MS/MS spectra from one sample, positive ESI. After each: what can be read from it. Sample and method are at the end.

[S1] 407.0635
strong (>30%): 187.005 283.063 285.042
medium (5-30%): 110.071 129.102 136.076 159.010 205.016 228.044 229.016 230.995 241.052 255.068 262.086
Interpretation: Likely iron adduct ion: FeC14H23O10+. (p = 0.87). RT 84 s.

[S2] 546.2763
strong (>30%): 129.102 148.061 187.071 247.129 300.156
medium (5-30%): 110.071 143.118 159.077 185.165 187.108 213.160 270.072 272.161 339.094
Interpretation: Tentative composition C23H40N5O10+. Another ion of the same compound would help confirm this. (p = 0.60). RT 101 s.
Assigned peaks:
110.071 C5H8N3+
143.118 C7H15N2O+
148.061 C5H10NO4+
159.077 C6H11N2O3+
185.165 C10H21N2O+
187.071 C7H11N2O4+
187.108 C8H15N2O3+
213.160 C11H21N2O2+
247.129 C10H19N2O5+
270.072 C10H12N3O6+
272.161 C12H22N3O4+
300.156 C13H22N3O5+
339.094 C15H17NO8+•

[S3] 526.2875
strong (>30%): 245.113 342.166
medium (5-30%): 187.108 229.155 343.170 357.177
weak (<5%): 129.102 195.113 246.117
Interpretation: Tentative composition C24H40N5O8+. (p = 0.55). RT 106 s.
Assigned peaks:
187.108 C8H15N2O3+
195.113 C10H15N2O2+
229.155 C11H21N2O3+
245.113 C10H17N2O5+
342.166 C15H24N3O6+
357.177 C15H25N4O6+

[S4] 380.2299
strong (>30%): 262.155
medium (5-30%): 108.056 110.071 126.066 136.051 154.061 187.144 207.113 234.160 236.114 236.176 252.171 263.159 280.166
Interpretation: Candidate ion formulas, none certain: C18H30N5O4+ (score 0.84, explains 97%). If right, neutral C18H29N5O4, [M+H]+. Assuming C18H30N5O4+: fragments: 280.166 C14H22N3O3+, 262.155 C14H20N3O2+, 252.171 C13H22N3O2+, 236.176 C13H22N3O+, 236.114 C10H14N5O2+, 234.160 C13H20N3O+, 207.113 C11H15N2O2+, 187.144 C9H19N2O2+, 154.061 C6H8N3O2+, 136.051 C6H6N3O+, 126.066 C5H8N3O+, 110.071 C5H8N3+, 108.056 C5H6N3+. RT 189 s.

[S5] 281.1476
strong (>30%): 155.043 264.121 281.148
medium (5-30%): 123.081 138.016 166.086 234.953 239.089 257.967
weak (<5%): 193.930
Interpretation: Ion C12H22N2NaO4+, likely [M+Na]+ of C12H22N2O4; structure open. (p = 0.75). RT 230 s.
Assigned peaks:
123.081 C8H11O+
138.016 C4H5NNaO3+
155.043 C4H8N2NaO3+
166.086 C9H12NO2+
264.121 C12H19NNaO4+
281.148 C12H22N2NaO4+ precursor

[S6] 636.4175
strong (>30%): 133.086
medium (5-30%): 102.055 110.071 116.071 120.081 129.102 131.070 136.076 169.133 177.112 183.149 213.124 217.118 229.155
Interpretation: By mass alone: 169.133 C9H17N2O+, 136.076 C8H10NO+, 133.086 C6H13O3+, 131.070 C6H11O3+, 116.071 C5H10NO2+, 110.071 C5H8N3+, 102.055 C4H8NO2+. RT 179 s.

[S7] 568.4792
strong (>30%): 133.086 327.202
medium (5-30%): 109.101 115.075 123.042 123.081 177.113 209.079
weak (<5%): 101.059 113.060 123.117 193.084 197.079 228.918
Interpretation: Ion C30H66NO8+, likely [M+NH4]+ of C30H62O8; structure open. (p = 0.80). RT 496 s.
Assigned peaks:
101.059 C5H9O2+
109.101 C8H13+
113.060 C6H9O2+
115.075 C6H11O2+
123.081 C8H11O+
123.117 C9H15+
327.202 C14H31O8+
Chance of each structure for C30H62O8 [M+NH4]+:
CCCCCCCCCCCCCCCCOCCOCCOCCOCCOCCOCCOCCO (0.45)
something else (0.55)

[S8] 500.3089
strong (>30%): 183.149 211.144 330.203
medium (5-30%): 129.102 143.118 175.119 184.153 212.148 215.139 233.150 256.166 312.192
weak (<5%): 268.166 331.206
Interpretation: By mass alone: 143.118 C7H15N2O+. Candidate ion formulas, none certain: C23H42N5O7+ (score 0.12, explains 88%). RT 115 s.

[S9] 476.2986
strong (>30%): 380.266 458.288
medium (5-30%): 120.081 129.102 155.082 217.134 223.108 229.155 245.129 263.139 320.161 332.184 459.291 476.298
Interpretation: Losses from the precursor: H2O to 458.288. By mass alone: 155.082 C7H11N2O2+. Candidate ion formulas, none certain: C23H38N7O4+ (score 0.28, explains 92%). RT 162 s.

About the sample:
Organism or sample type: Pseudomonas sp. GM50
Acquired on: Q Exactive
Method: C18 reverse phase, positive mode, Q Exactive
Medium: R2A
Extract: methanol-water (1:1)
Strain: Pseudomonas sp. GM50
Material: culture supernatant
Study: Populus trees 153 microbial isolates
